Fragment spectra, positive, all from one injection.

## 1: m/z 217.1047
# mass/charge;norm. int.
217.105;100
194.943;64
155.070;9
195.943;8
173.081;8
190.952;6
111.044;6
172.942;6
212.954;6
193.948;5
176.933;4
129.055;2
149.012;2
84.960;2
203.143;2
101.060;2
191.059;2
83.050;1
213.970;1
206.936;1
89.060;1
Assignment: Likely inorganic or metal-containing ion. This scan alone may not settle the call. Confidence 0.78. Elutes at 72 s.

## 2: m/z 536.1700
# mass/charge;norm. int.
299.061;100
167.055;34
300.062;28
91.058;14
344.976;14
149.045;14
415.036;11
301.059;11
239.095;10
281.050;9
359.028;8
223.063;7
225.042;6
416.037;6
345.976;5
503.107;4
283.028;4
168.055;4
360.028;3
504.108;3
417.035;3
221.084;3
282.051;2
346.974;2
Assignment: Likely siloxane background ion. Confidence 0.95. Elutes at 72 s.

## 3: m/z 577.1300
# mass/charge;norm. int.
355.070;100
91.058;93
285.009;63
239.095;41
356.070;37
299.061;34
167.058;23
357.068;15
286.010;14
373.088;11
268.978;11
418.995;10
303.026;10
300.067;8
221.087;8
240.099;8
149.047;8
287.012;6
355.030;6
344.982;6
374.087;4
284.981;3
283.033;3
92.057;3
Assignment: Likely siloxane background ion. Confidence 0.95. Elutes at 74 s.

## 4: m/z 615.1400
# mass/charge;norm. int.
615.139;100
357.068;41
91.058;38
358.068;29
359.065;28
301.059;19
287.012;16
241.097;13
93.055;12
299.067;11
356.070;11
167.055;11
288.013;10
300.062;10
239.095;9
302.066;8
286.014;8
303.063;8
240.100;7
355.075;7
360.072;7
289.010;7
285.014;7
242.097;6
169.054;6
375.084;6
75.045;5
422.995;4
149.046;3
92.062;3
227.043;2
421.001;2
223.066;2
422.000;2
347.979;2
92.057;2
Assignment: Fragments with one fitting formula: 93.055 C3H9O3+, 75.045 C3H7O2+. Elutes at 74 s.

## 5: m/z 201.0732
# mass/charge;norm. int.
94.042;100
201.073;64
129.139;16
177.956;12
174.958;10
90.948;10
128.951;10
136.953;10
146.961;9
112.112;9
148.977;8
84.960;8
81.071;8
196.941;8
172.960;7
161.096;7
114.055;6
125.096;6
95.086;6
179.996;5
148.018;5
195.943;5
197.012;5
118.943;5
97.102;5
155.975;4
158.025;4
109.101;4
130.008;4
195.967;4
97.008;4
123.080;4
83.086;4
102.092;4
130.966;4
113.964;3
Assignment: No confident match or formula. Elutes at 76 s.

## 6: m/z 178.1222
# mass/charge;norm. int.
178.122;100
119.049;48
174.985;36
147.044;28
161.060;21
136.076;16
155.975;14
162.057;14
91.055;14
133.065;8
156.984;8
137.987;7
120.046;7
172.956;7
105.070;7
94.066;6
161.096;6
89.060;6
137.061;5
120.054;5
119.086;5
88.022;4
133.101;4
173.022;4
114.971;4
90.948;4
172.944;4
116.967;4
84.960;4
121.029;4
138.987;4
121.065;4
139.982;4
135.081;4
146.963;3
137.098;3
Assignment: The ion is C11H16NO+. Elutes at 77 s.

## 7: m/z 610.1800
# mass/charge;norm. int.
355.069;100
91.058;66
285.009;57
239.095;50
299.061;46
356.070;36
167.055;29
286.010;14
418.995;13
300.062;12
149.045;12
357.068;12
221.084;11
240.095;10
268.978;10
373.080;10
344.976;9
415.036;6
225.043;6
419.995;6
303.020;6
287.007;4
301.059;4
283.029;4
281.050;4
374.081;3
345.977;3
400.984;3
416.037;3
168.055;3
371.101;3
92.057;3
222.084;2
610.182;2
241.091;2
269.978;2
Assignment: Likely siloxane background ion. Confidence 0.95. Elutes at 78 s.

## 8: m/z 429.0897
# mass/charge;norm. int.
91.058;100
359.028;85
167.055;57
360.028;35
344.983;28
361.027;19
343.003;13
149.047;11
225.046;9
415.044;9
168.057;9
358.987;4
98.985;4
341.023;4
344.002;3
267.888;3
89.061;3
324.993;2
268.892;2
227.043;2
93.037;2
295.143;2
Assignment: Likely siloxane background ion. Confidence 0.95. Elutes at 78 s.

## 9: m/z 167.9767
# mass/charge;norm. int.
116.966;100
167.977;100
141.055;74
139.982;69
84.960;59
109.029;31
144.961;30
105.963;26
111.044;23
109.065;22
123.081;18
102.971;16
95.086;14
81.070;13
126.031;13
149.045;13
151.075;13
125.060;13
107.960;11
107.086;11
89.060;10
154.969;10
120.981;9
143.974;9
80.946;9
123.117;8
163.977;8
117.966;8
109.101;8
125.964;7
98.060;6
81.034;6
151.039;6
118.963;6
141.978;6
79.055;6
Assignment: Likely inorganic or metal-containing ion. Confidence 0.80. Elutes at 83 s.

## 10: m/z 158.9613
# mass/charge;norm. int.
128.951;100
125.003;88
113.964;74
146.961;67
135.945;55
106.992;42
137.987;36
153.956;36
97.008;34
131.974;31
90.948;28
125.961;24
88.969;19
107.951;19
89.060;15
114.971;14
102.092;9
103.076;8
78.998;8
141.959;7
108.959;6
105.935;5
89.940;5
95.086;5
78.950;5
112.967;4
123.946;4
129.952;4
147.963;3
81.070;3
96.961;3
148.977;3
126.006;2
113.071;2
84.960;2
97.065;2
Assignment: Likely inorganic or metal-containing ion. Confidence 0.80. Elutes at 87 s.

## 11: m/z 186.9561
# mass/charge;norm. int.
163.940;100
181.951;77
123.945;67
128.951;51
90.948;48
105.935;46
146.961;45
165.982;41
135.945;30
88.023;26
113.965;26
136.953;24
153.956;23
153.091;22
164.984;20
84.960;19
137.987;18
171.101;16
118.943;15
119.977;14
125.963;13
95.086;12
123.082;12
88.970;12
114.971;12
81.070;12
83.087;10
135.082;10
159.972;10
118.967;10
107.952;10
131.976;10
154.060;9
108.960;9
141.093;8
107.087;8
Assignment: Likely inorganic or metal-containing ion. Confidence 0.80. Elutes at 88 s.

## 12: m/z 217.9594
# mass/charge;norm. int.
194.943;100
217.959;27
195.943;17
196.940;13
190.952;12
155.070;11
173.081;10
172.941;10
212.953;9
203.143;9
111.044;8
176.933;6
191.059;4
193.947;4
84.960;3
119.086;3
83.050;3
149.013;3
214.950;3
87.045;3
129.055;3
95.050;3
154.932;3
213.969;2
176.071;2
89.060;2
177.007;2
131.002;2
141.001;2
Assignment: Likely inorganic or metal-containing ion. Confidence 0.80. Elutes at 91 s.

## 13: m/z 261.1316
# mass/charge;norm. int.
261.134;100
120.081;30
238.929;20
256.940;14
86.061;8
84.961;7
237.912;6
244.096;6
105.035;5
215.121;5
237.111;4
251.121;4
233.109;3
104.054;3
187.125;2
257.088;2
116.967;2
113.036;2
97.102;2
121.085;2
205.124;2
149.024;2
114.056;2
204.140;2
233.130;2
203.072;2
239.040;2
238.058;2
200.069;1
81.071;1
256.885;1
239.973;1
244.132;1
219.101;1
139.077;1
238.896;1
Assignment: Fragments with one fitting formula: 120.081 C8H10N+, 114.056 C5H8NO2+, 97.102 C7H13+. Elutes at 94 s.

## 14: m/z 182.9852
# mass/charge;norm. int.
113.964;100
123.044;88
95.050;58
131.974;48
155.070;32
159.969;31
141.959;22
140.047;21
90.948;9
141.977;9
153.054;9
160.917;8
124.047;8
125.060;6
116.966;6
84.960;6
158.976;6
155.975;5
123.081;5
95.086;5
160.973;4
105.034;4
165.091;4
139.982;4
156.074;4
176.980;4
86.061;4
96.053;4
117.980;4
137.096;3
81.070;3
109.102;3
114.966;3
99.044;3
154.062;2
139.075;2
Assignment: Likely iron adduct ion: FeC5H7N2O2+. Confidence 0.78. Elutes at 97 s.

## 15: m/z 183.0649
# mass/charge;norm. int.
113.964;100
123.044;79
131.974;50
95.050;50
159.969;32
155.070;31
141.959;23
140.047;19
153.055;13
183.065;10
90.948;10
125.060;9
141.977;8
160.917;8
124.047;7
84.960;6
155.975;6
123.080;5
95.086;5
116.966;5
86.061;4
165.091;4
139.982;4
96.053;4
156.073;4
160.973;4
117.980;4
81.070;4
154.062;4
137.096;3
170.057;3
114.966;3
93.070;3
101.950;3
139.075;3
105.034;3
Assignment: Ion C9H11O4+, likely [M+H]+ of C9H10O4; structure open. Some main peaks are unassigned, so the spectrum may be mixed. Elutes at 98 s.

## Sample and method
Instrument: Q Exactive
Study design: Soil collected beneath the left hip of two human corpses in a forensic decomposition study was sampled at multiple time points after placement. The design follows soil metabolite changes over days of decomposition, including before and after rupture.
Sample metadata: run type: blank
Title: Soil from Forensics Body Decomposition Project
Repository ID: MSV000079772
